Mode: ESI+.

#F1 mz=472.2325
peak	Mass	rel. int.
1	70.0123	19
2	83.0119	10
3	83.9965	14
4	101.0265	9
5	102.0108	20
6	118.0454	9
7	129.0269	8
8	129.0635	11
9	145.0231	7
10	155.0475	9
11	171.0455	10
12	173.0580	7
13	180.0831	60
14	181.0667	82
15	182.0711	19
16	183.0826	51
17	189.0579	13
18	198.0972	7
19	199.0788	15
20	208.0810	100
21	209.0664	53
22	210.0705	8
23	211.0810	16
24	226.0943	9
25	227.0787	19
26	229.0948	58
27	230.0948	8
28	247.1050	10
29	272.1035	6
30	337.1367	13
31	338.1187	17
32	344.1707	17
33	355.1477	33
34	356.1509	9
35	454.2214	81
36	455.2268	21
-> Mass differences fit H2O to 454.2214. Formula: undetermined. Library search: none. RT 1.1 min.

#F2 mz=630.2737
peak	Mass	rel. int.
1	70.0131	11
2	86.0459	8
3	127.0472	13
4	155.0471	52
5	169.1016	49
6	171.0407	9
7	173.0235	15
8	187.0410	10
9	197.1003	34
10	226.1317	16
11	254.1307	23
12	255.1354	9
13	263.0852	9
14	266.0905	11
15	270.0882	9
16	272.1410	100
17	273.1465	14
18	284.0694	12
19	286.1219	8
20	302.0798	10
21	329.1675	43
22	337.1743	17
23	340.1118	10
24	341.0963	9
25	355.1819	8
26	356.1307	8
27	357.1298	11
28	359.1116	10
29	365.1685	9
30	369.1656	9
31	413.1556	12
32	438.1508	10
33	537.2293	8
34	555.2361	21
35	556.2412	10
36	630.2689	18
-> Mass differences fit C2H5NO2 to 555.2361. By mass alone: 169.1016 C13H13+. Formula: undetermined. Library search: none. RT 1.3 min.

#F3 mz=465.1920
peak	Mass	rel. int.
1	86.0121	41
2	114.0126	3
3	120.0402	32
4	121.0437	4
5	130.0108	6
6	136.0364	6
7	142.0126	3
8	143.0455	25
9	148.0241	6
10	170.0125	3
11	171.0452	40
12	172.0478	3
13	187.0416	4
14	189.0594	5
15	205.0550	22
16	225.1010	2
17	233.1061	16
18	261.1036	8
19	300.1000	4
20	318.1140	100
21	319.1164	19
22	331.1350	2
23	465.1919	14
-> Formula: undetermined. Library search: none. RT 1.7 min.

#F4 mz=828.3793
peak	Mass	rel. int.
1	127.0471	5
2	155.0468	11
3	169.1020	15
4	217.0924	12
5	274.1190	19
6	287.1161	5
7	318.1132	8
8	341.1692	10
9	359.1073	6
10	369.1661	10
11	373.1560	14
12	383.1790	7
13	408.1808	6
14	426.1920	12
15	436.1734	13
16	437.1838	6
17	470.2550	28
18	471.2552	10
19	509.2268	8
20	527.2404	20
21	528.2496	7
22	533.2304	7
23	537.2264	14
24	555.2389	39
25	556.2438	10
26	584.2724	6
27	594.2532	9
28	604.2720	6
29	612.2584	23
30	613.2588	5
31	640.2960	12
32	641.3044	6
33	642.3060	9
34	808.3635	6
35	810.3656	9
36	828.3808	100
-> Mass differences fit H2O to 810.3656. By mass alone: 169.1020 C13H13+. Formula: undetermined. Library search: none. RT 2.3 min.

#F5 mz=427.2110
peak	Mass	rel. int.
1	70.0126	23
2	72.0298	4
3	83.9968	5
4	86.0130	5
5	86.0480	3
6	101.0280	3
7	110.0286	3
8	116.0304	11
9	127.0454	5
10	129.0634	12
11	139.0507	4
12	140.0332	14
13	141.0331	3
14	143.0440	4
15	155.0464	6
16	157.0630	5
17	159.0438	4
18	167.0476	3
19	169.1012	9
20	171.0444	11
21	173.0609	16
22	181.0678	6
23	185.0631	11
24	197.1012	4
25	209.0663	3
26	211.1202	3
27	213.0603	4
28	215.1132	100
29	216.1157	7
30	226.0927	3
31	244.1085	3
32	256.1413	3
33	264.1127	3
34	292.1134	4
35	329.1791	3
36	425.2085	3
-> By mass alone: 169.1012 C13H13+. Formula: undetermined. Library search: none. RT 2.4 min.

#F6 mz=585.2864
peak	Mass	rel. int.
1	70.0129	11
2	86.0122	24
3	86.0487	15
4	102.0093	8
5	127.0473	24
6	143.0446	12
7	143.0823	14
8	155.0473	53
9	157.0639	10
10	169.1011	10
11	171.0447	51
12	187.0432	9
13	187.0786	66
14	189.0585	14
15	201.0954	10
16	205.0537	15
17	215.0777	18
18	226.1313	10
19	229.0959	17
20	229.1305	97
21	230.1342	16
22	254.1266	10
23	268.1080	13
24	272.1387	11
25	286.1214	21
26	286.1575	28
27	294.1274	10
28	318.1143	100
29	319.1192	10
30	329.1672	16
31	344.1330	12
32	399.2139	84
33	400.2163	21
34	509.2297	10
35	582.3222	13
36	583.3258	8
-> By mass alone: 169.1011 C13H13+, 143.0446 C5H7N2O3+. Formula: undetermined. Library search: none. RT 2.6 min.

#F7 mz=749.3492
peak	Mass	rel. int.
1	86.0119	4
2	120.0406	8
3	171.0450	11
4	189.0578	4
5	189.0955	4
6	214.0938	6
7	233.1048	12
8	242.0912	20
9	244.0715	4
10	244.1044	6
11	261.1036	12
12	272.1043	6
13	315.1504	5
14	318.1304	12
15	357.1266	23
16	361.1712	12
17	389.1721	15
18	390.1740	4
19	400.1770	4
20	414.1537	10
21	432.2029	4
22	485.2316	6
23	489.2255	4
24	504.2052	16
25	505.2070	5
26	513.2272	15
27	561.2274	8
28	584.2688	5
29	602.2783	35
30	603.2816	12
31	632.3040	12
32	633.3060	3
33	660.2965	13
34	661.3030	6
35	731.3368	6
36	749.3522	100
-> Mass differences fit H2O to 731.3368. Candidate ion formulas, none certain: C37H53N2O14+ (100% of fragment height). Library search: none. RT 2.7 min.

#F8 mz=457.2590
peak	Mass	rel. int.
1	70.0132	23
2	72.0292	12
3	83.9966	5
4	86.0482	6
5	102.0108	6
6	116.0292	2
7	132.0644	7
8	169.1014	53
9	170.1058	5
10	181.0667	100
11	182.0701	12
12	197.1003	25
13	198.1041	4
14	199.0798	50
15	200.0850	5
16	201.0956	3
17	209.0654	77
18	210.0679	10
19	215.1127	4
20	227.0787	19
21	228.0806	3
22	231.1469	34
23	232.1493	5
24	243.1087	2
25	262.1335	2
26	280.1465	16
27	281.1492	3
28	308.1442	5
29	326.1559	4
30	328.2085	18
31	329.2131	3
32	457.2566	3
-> By mass alone: 169.1014 C13H13+, 132.0644 C5H10NO3+. Formula: undetermined. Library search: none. RT 2.7 min.

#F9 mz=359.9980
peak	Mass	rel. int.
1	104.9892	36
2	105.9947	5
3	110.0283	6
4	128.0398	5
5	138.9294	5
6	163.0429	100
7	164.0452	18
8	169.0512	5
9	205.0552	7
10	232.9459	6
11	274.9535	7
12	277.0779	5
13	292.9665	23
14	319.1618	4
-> Candidate ion formulas, none certain: C13H12Cl2N3O3S+ (81% of fragment height). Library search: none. RT 3.3 min.

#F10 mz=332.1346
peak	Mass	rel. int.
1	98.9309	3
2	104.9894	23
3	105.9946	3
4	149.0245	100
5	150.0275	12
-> Best ion formula, uncertain: C14H22NO8+. Confidence 0.51. RT 3.6 min.
Peak formulas, by exact mass: 149.0245: C8H5O3+

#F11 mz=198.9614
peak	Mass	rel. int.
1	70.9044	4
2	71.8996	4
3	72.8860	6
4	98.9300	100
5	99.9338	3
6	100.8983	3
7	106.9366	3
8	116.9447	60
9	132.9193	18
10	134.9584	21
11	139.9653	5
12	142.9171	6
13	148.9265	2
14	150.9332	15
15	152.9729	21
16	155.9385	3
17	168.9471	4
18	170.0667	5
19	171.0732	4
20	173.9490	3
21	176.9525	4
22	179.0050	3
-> Likely inorganic or metal-containing ion. Confidence 0.80. RT 3.6 min.

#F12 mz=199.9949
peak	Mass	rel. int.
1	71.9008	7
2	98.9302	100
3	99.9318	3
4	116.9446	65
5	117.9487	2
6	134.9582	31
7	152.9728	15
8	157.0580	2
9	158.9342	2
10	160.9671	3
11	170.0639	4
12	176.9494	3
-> Likely inorganic or metal-containing ion. Confidence 0.80. RT 3.6 min.

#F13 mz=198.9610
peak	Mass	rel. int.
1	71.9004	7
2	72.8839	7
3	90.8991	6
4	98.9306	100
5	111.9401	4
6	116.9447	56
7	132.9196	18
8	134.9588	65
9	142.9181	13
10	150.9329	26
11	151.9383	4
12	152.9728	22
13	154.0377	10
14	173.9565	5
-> Likely inorganic or metal-containing ion. Confidence 0.80. RT 4.3 min.

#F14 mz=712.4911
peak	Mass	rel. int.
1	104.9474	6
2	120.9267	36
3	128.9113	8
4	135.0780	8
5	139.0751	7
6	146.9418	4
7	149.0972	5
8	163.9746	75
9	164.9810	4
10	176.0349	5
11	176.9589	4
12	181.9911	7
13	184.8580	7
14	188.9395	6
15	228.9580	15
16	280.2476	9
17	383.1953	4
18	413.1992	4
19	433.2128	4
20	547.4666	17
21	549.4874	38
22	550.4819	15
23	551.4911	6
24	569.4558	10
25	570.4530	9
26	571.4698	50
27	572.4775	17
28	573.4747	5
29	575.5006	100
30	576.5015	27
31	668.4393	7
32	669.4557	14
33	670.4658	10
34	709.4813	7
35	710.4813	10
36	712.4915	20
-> A weak lead: PE 32:1, C37H72NO8P, [M+Na]+. Confidence 0.82. RT 6.1 min.
Peak formulas, by exact mass: 135.0780: C7H12NaO+ | 139.0751: C8H11O2+ | 149.0972: C10H13O+ | 163.9746: C3H3NO5P+ | 176.0349: C9H6NO3+ | 176.9589: C4H2O6P+ | 571.4698: C35H64NaO4+ | 575.5006: C35H68NaO4+ | 712.4915: precursor

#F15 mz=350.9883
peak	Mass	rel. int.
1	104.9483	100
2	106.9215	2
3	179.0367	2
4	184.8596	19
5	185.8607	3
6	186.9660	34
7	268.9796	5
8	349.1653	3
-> Likely inorganic or metal-containing ion. Confidence 0.80. RT 6.3 min.

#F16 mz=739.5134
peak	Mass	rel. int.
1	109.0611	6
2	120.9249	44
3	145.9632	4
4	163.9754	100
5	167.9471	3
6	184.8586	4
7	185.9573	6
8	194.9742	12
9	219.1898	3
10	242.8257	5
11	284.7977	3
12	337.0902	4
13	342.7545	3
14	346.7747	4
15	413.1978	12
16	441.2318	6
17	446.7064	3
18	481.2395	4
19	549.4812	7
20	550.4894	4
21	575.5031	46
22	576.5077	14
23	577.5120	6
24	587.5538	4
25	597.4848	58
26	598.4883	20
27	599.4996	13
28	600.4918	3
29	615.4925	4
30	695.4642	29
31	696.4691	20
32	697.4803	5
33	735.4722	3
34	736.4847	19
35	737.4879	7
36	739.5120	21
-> Best ion formula, uncertain: C39H74NNaO8P+. The selected precursor is its M+1 isotope peak. Confidence 0.57. RT 7.1 min.

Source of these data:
Organism or sample type: Pseudomonas fluorescens
Instrument: impact HD
This injection: setting: growth temperature 30 C; strain: DSM 106121; medium: DSMZ medium 514; extract: water
Study: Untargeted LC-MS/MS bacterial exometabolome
Keywords: Natural products
MassIVE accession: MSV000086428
